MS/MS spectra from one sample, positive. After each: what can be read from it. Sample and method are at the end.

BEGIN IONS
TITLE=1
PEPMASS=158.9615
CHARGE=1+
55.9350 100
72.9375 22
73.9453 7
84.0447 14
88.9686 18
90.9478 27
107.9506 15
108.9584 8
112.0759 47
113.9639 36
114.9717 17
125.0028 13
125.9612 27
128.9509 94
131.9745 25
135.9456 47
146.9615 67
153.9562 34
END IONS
Reads as inorganic or metal-containing ion. (p = 0.80). Observed at 0.6 min.

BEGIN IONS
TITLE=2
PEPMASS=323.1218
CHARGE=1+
55.0547 2 C4H7+
70.0655 6 C4H8N+
72.0813 6 C4H10N+
84.0811 9 C5H10N+
86.0965 4 C5H12N+
96.0449 1 C5H6NO+
101.0599 2 C5H9O2+
110.0720 1
111.0438 2 C6H7O2+
116.0710 4 C5H10NO2+
129.1023 2 C6H13N2O+
130.0864 4 C6H12NO2+
136.0757 3 C8H10NO+
223.1075 2 C11H15N2O3+
226.0693 8 C8H13NNaO5+ (loss of C5H7NO)
233.0911 7
305.1126 5 C13H18N2NaO5+ (loss of H2O)
323.1226 100 precursor
END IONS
Tentative composition C13H20N2NaO6+. Another ion of the same compound would help confirm this. (p = 0.84). Observed at 0.5 min.

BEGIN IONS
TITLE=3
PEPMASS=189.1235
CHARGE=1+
75.0556 3
86.0967 87 C5H12N+
87.0999 3
132.1021 56 C6H14NO2+ (loss of C2H3NO)
133.1054 3
143.1182 36 C7H15N2O+ (loss of CH2O2)
144.0448 4
144.1218 2
146.0602 3
148.0393 3
162.0553 100
189.1242 2 precursor
END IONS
Composition C8H17N2O3+; not identified further. (p = 1.00). Observed at 0.6 min.

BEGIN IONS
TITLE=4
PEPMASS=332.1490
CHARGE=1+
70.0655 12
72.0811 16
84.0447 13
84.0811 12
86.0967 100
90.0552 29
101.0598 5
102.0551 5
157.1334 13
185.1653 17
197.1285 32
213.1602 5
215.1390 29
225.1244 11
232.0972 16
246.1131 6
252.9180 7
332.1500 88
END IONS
Small ions: 102.0551 C4H8NO2+, 90.0552 C3H8NO2+, 86.0967 C5H12N+, 84.0811 C5H10N+, 84.0447 C4H6NO+, 72.0811 C4H10N+, 70.0655 C4H8N+. Possible markers: 86.0967 (leucine or isoleucine immonium). Observed at 0.6 min.

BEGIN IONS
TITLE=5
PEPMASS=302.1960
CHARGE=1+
57.0705 4 C4H9+
62.0606 7 C2H8NO+
70.0655 6 C4H8N+
81.0699 7 C6H9+
84.0811 10 C5H10N+
85.0650 5 C5H9O+
86.0966 7 C5H12N+
102.0915 73 C5H12NO+
116.0708 7 C5H10NO2+
123.1170 25 C9H15+
128.0707 7 C6H10NO2+
140.0704 2
145.0499 16 C6H9O4+
162.0762 16 C6H12NO4+
202.1076 64 C9H16NO4+
215.1396 4
283.1299 4
302.1966 100 precursor
END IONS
Tentatively CC1(C)CC(OC(=O)CCC(=O)O)CC(C)(C)N1CCO or a related isomer (C15H27NO5, [M+H]+). (p = 0.50). Observed at 0.5 min.
Ranked candidates for C15H27NO5 [M+H]+: CC1(C)CC(O)CC(C)(C)N1CCOC(=O)CCC(=O)O: 0.30; CC1(C)CC(OC(=O)CCC(=O)O)CC(C)(C)N1CCO: 0.30; other: 0.40

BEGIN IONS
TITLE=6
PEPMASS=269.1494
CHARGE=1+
55.0548 8 C4H7+
69.0452 17 C3H5N2+
82.0651 3 C5H8N+
83.0493 4 C5H7O+
84.0808 3 C5H10N+
101.0599 16 C5H9O2+
110.0712 3
139.0862 3 C7H11N2O+
152.0709 4 C8H10NO2+
154.0431 4
168.0660 7 C8H10NO3+
169.0975 27 C8H13N2O2+
188.9246 2
197.0914 3 C9H13N2O3+ (loss of C4H8O)
211.1082 9 C10H15N2O3+ (loss of C3H6O)
250.8796 5
251.1027 3
269.1494 100 precursor
END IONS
Tentative composition C13H21N2O4+. (p = 0.81). Observed at 0.5 min.

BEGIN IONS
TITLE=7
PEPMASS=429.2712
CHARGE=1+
67.0548 5 C5H7+
70.0656 26 C4H8N+
72.0813 7 C4H10N+
74.0603 5 C3H8NO+
84.0810 66 C5H10N+
95.0495 4 C6H7O+
109.0309 4
116.0708 25 C5H10NO2+
130.0866 7 C6H12NO2+
256.8314 4
272.2779 4
280.0966 4
332.2160 4
370.1967 7 C17H28N3O6+ (loss of C3H9N)
429.2721 100 precursor
END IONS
Tentative composition C20H37N4O6+. Another ion of the same compound would help confirm this. (p = 0.66). Observed at 0.5 min.

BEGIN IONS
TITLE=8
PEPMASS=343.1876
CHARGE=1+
70.0656 15 C4H8N+
72.0812 10 C4H10N+
84.0446 2 C4H6NO+
84.0812 8 C5H10N+
86.0968 6 C5H12N+
95.0605 3 C5H7N2+
101.0602 8 C5H9O2+
116.0709 7 C5H10NO2+
120.0660 3 C4H10NO3+
125.0716 3 C6H9N2O+
129.1027 5 C6H13N2O+
143.0816 2 C6H11N2O2+
153.1025 2 C8H13N2O+
168.0530 2 C7H8N2O3+•
225.1249 2 C11H17N2O3+
243.1344 10 C11H19N2O4+
326.1320 2
343.1891 100 precursor
END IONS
Tentative composition C16H27N2O6+. This scan alone may not settle the call. (p = 0.75). Observed at 0.5 min.

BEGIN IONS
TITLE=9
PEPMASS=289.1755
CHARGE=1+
55.0548 4 C4H7+
70.0655 5 C4H8N+
72.0811 8 C4H10N+
83.0496 3 C5H7O+
84.0812 7 C5H10N+
86.0967 20 C5H12N+
100.0757 10 C5H10NO+
101.0599 30 C5H9O2+
102.0629 2
144.1021 14 C7H14NO2+
154.0867 5 C8H12NO2+
173.1287 3 C8H17N2O2+
175.1191 3
185.1650 3 C10H21N2O+
189.1239 8 C8H17N2O3+
265.8947 12
289.1764 100 precursor
END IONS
Tentative composition C13H25N2O5+. (p = 0.62). Observed at 0.6 min.

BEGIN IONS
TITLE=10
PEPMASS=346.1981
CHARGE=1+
70.0657 3
72.0812 43 C4H10N+
84.0812 7 C5H10N+
86.0967 100 C5H12N+
87.1000 4
100.0758 2
185.1652 63 C10H21N2O+
186.1688 2
213.1604 21 C11H21N2O2+
233.1139 6 C9H17N2O5+
247.1291 2
END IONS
Likely formula C15H27N3O6 ([M+H]+, ion C15H28N3O6+). Likely class: Polypeptides. (p = 0.97). Observed at 0.5 min.
Ranked candidates for C15H27N3O6 [M+H]+: Leu-Val-Asp, CC(C)CC(N)C(=O)NC(C(=O)NC(CC(=O)O)C(=O)O)C(C)C: 0.30; Ile-Val-Asp, CCC(C)C(N)C(=O)NC(C(=O)NC(CC(=O)O)C(=O)O)C(C)C: 0.10; other: 0.60

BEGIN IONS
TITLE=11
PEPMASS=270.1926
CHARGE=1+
55.0547 5 C4H7+
70.0657 6 C4H8N+
84.0813 4 C5H10N+
86.0966 4 C5H12N+
98.0602 3
101.0601 3
112.0872 3
128.1072 5 C7H14NO+
183.1497 29 C10H19N2O+ (loss of C2H5N3O)
211.1445 84 C11H19N2O2+ (loss of CH5N3)
251.1084 3
252.9202 3
253.1665 16 C12H21N4O2+ (loss of NH3)
270.1928 100 precursor
END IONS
Tentatively cyclo(L-Leu-Arg), CC(C)CC1NC(=O)C(CCCNC(=N)N)NC1=O or a related isomer (C12H23N5O2, [M+H]+). (p = 0.52). Observed at 0.6 min.
Ranked candidates for C12H23N5O2 [M+H]+: cyclo(L-Leu-Arg), CC(C)CC1NC(=O)C(CCCNC(=N)N)NC1=O: 0.44; CCC(C)C1NC(=O)C(CCCNC(=N)N)NC1=O (in silico): 0.07; other: 0.49

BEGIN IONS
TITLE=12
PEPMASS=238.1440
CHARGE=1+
55.0548 11 C4H7+
70.0656 3 C4H8N+
83.0494 4 C5H7O+
87.0443 7 C4H7O2+
101.0599 17 C5H9O2+
120.0810 11 C8H10N+
138.0553 6 C7H8NO2+
138.0916 37 C8H12NO+
152.0707 8 C8H10NO2+ (loss of C5H10O)
164.0708 4 C9H10NO2+ (loss of C4H10O)
171.9222 5
192.0646 8
192.0878 4
192.1015 6 C11H14NO2+ (loss of C2H6O)
203.9121 4
215.9121 5
220.0975 6
238.1444 100 precursor
END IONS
Likely formula C13H19NO3 ([M+H]+, ion C13H20NO3+). (p = 0.72). Observed at 0.5 min.

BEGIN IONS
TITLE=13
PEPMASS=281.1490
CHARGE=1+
55.0549 15 C4H7+
70.0654 6 C4H8N+
81.0339 9 C5H5O+
83.0494 8 C5H7O+
84.0811 12 C5H10N+
101.0599 31 C5H9O2+
120.0810 59 C8H10N+
123.0796 6 C8H11O+
150.0554 6 C8H8NO2+
150.0777 7
163.0869 15 C9H11N2O+
164.0712 8 C9H10NO2+
181.0972 15 C9H13N2O2+
182.0817 6 C9H12NO3+ (loss of C5H9NO)
182.1178 3 C10H16NO2+ (loss of C4H5NO2)
263.1050 3
263.1400 5 C14H19N2O3+ (loss of H2O)
281.1502 100 precursor
END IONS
Likely formula C14H20N2O4 ([M+H]+, ion C14H21N2O4+). This scan alone may not settle the call. (p = 0.78). Observed at 0.5 min.
Ranked candidates for C14H20N2O4 [M+H]+: Val-Tyr, CC(C)C(N)C(=O)NC(Cc1ccc(O)cc1)C(=O)O: 0.12; Tyrosyl-Valine, CC(C)C(NC(=O)C(N)Cc1ccc(O)cc1)C(=O)O: 0.03; other: 0.85

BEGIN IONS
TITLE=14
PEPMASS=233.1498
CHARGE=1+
56.0501 9 C3H6N+
58.0657 3
74.0604 100 C3H8NO+
84.0447 3
86.0967 30 C5H12N+
101.0711 6 C4H9N2O+
132.1021 35 C6H14NO2+
142.1224 3
143.1181 2
169.1337 3
187.1444 27 C9H19N2O2+ (loss of CH2O2)
215.1398 5 C10H19N2O3+ (loss of H2O)
233.1503 11 precursor
END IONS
Likely formula C10H20N2O4 ([M+H]+, ion C10H21N2O4+). (p = 0.99). Observed at 0.5 min.
Ranked candidates for C10H20N2O4 [M+H]+: Threonylleucine, CC(C)CC(NC(=O)C(N)C(C)O)C(=O)O: 0.30; Thr-Ile, CCC(C)C(NC(=O)C(N)C(C)O)C(=O)O: 0.10; other: 0.60

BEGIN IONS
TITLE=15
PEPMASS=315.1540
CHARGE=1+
70.0656 5 C4H8N+
84.0446 4 C4H6NO+
84.0809 12 C5H10N+
86.0967 11 C5H12N+
90.0553 11 C3H8NO2+
101.0600 4 C5H9O2+
114.0666 14
129.1023 4 C6H13N2O+
167.0822 4 C8H11N2O2+
185.0929 10 C8H13N2O3+
197.1282 12 C10H17N2O2+
225.1240 27 C11H17N2O3+ (loss of C3H6O3)
261.1237 4 C14H17N2O3+ (loss of 3 H2O)
268.1414 5 C13H20N2O4+•
286.1525 45 C13H22N2O5+•
297.0923 5
297.1466 11 C14H21N2O5+ (loss of H2O)
315.1561 100 precursor
END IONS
Tentative composition C14H23N2O6+. (p = 0.65). Observed at 0.6 min.

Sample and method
Organism or sample type: Homo sapiens
Mass spectrometer: Q Exactive
Method: C18 RP-UHPLC Q Exactive positive
Material: feces
Title: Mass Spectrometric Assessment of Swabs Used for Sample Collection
Keywords: Swab, metabolomics, GNPS, feces
